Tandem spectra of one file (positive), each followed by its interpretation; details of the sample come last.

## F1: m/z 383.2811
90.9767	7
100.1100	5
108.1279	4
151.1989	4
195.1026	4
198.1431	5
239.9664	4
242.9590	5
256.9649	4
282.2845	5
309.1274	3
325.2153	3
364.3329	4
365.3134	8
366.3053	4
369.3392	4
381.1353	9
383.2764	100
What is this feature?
Tentative composition C22H39O5+. A better scan would help confirm this. Elutes at 7.2 min.

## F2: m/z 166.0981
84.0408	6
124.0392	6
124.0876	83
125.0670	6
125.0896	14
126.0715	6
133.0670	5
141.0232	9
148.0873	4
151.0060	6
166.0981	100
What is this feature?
Neutral losses: C2H2O to 124.0876. Candidate ion formulas, none certain: C8H12N3O+ (35% of fragment height). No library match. Elutes at 7.2 min.

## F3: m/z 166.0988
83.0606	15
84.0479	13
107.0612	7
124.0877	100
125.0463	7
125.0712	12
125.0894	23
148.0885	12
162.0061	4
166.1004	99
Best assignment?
Neutral losses: H2O to 148.0885, C2H2O to 124.0877. Low-mass fragments fit 83.0606 C4H7N2+. Candidate ion formulas, none certain: C8H12N3O+ (55% of fragment height). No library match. Elutes at 7.4 min.

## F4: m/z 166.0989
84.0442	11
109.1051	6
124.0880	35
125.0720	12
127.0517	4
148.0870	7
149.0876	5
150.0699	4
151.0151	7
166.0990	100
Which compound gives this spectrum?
Neutral losses: C2H2O to 124.0880. Ion formula C8H12N3O+; adduct and structure open. Elutes at 7.4 min.

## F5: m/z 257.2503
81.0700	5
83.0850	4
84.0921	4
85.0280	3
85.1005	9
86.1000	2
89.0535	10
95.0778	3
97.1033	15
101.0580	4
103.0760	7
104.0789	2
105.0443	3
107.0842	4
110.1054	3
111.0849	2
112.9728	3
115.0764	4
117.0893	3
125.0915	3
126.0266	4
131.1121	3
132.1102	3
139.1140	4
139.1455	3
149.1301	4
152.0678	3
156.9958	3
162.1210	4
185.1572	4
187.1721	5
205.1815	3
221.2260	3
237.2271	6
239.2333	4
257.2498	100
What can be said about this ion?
Low-mass fragments fit 115.0764 C6H11O2+. No formula scored well. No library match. Elutes at 7.5 min.

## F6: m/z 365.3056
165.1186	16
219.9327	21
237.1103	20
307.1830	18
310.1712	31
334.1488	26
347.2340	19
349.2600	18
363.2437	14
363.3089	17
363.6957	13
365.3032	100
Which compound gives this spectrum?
Tentative composition C23H41O3+. A better scan would help confirm this. Elutes at 7.5 min.

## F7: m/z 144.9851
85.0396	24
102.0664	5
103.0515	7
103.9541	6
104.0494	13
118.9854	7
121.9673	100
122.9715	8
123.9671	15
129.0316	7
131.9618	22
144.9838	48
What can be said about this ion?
Reads as inorganic or metal-containing ion. Elutes at 7.7 min.

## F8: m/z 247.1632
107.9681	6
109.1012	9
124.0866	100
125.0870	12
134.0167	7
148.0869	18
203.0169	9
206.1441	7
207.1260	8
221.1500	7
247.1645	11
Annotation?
Tentative composition C11H23N2O4+. A better scan would help confirm this. Much of the strong signal is not assigned to this ion. Elutes at 7.8 min.

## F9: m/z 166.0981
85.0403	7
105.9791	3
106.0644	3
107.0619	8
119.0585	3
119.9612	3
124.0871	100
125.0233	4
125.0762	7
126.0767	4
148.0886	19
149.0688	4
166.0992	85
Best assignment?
Neutral losses: H2O to 148.0886, C2H2O to 124.0871. Low-mass fragments fit 85.0403 C3H5N2O+. Candidate ion formulas, none certain: C8H12N3O+ (41% of fragment height). If right, neutral C8H11N3O, [M+H]+. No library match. Elutes at 7.8 min.

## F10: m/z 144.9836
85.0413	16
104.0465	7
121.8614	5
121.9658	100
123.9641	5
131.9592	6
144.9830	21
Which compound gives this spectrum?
Tentative composition C5H2N2NaS+. A better scan would help confirm this. Much of the strong signal is not assigned to this ion. Elutes at 7.9 min.

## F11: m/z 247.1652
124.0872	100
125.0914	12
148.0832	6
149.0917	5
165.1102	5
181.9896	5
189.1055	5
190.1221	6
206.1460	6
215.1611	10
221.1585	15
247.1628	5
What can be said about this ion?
Tentative composition C12H19N6+. A better scan would help confirm this. Elutes at 7.9 min.

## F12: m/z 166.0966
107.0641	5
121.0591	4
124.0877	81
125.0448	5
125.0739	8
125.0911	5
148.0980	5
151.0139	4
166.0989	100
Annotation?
C8H12N3O+; most likely C8H11N3O as [M+H]+. No structure assigned. Likely class: Organonitrogen compounds. A better scan would help confirm this. Elutes at 7.9 min.

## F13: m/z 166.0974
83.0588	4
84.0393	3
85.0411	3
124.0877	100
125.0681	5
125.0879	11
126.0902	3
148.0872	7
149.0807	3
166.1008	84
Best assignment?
Neutral losses: C2H2O to 124.0877. Candidate ion formulas, none certain: C8H12N3O+ (53% of fragment height). If right, neutral C8H11N3O, [M+H]+. If C8H12N3O+: assigned ions: 148.0872 C8H10N3+, 124.0877 C6H10N3+. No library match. Elutes at 7.9 min.

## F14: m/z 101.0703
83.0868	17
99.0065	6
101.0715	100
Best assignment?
Tentative composition C4H9N2O+. A better scan would help confirm this. Elutes at 8.0 min.

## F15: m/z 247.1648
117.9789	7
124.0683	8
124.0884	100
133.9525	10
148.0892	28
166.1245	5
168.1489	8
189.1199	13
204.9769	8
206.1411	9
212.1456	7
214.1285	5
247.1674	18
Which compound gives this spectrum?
Tentative composition C12H19N6+. A better scan would help confirm this. Elutes at 8.0 min.

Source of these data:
Species: Homo sapiens
Mass spectrometer: impact
Extract: ethanol-water (9:1)
Method: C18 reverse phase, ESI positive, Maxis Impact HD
Material: feces
Time: day 0
Clinical group: healthy
Dataset: Malawi Legume Study
